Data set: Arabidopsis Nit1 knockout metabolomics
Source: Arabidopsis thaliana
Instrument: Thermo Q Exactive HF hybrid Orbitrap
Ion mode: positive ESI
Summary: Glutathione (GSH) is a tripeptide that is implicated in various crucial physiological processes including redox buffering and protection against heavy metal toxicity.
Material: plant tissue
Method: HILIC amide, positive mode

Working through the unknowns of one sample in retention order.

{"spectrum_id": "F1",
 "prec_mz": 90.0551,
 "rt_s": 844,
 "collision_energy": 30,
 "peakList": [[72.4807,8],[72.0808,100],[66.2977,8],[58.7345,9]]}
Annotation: Composition C3H8NO2+; not identified further. This scan alone may not settle the call. Some main peaks are unassigned, so the spectrum may be mixed.

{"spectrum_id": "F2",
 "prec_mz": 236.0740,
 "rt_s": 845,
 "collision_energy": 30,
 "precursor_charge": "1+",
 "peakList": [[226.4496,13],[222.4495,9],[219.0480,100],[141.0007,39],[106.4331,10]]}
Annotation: Fragments: 219.0480 C12H11O2S+, 141.0007 C6H5O2S+. Diphenylsulfone, O=S(=O)(c1ccccc1)c1ccccc1; C12H10O2S, [M+NH4]+. No standard was run. Estimated probability 0.95.
Chance of each structure for C12H10O2S [M+NH4]+: Diphenylsulfone, O=S(=O)(c1ccccc1)c1ccccc1, p=95% | not listed, p=5%

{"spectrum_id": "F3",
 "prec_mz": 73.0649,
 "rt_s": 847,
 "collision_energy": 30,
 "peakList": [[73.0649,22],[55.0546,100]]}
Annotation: Composition C4H9O+; not identified further. Estimated probability 1.00.
Chance of each structure for C4H8O [M+H]+: 2-methylpropanal, CC(C)C=O, p=14% | Butanone, CCC(C)=O, p=8% | Butanal, CCCC=O, p=4% | not listed, p=74%

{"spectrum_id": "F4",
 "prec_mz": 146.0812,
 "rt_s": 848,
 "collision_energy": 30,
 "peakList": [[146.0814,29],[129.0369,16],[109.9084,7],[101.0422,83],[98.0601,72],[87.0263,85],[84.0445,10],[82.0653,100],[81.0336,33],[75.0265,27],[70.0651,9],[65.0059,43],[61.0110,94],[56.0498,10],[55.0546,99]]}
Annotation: Fragment formulas: 82.0653 C5H8N+, 55.0546 C4H7+. Tentatively N-Isobutyrylglycine, CC(C)C(=O)NCC(=O)O or a related isomer (C6H11NO3, [M+H]+). The spectrum may be mixed.

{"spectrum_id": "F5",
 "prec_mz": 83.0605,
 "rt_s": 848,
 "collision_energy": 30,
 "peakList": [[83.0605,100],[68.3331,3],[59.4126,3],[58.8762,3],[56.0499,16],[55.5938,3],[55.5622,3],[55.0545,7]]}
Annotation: C4H7N2+; most likely C4H6N2 as [M+H]+. No structure assigned.

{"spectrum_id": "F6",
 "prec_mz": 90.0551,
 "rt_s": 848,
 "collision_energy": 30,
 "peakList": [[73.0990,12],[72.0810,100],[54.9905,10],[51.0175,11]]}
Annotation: Tentative composition C3H8NO2+. Some main peaks are unassigned, so the spectrum may be mixed.

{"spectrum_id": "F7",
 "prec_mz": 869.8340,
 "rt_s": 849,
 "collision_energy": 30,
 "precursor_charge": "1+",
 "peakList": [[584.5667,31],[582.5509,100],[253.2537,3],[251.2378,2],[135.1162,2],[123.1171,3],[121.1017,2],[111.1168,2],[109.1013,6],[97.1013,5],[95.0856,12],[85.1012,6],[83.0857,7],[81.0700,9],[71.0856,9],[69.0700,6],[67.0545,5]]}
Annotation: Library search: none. No formula scored well. By mass alone: 109.1013 C8H13+, 97.1013 C7H13+, 95.0856 C7H11+, 85.1012 C6H13+, 83.0857 C6H11+, 81.0700 C6H9+, 71.0856 C5H11+, 69.0700 C5H9+.

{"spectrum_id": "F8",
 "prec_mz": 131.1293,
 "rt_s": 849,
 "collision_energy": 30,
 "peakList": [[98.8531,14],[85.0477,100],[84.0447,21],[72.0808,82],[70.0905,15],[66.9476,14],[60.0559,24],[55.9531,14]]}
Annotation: Composition C5H15N4+; not identified further. This scan alone may not settle the call. Some main peaks are unassigned, so the spectrum may be mixed.

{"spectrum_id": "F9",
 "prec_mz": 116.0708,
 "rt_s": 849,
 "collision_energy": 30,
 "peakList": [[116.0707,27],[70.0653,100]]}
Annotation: Likely Proline, O=C(O)C1CCCN1 (C5H9NO2, [M+H]+). Class: Carboxylic acids and derivatives. This scan alone may not settle the call. Estimated probability 0.89.
Chance of each structure for C5H9NO2 [M+H]+: Proline, O=C(O)C1CCCN1, p=89% | not listed, p=11%

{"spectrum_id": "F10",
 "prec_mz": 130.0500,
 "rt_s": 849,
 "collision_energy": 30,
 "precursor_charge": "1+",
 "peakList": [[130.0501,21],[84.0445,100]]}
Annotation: C5H8NO3+; most likely C5H7NO3 as [M+H]+. No structure assigned. Estimated probability 0.71.
Chance of each structure for C5H7NO3 [M+H]+: Pyroglutamic acid, O=C1CCC(C(=O)O)N1, p=30% | not listed, p=70%

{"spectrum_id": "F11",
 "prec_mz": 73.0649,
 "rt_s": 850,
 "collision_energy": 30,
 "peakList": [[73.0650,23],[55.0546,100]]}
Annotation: C4H9O+; most likely C4H8O as [M+H]+. No structure assigned. Estimated probability 0.95.
Chance of each structure for C4H8O [M+H]+: Butanone, CCC(C)=O, p=47% | 2-methylpropanal, CC(C)C=O, p=11% | not listed, p=42%

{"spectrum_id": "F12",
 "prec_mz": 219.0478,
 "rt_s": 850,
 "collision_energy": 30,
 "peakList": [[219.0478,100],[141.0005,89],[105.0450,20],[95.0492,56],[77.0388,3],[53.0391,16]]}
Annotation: Main product ions: 141.0005 C6H5O2S+, 95.0492 C6H7O+, 53.0391 C4H5+. Likely Diphenylsulfone, O=S(=O)(c1ccccc1)c1ccccc1 (C12H10O2S, [M+H]+). Estimated probability 0.90.
Chance of each structure for C12H10O2S [M+H]+: Diphenylsulfone, O=S(=O)(c1ccccc1)c1ccccc1, p=90% | not listed, p=10%

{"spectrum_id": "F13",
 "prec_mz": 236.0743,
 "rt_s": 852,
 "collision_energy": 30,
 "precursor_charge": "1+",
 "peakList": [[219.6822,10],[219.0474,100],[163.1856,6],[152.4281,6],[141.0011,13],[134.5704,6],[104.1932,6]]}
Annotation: Peaks explained: 219.0474 C12H11O2S+, 141.0011 C6H5O2S+. Tentative composition C12H14NO2S+. Estimated probability 0.71.

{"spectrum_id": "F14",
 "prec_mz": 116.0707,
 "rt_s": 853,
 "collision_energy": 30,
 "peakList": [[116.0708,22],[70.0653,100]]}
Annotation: C5H10NO2+; most likely C5H9NO2 as [M+H]+. No structure assigned. This scan alone may not settle the call. Estimated probability 0.73.
Chance of each structure for C5H9NO2 [M+H]+: Proline, O=C(O)C1CCCN1, p=32% | not listed, p=68%

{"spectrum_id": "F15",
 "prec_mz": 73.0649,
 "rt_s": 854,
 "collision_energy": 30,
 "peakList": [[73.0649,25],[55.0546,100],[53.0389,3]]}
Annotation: C4H9O+; most likely C4H8O as [M+H]+. No structure assigned. Class: Organooxygen compounds. Estimated probability 0.95.
Chance of each structure for C4H8O [M+H]+: Butanone, CCC(C)=O, p=47% | 2-methylpropanal, CC(C)C=O, p=11% | not listed, p=42%

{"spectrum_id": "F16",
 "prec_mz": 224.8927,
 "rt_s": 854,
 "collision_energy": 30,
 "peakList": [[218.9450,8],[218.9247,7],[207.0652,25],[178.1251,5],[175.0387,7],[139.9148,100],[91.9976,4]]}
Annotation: Probably not a sample metabolite as such: salt cluster ion, N2O6NaK2+. This scan alone may not settle the call. Estimated probability 0.95.
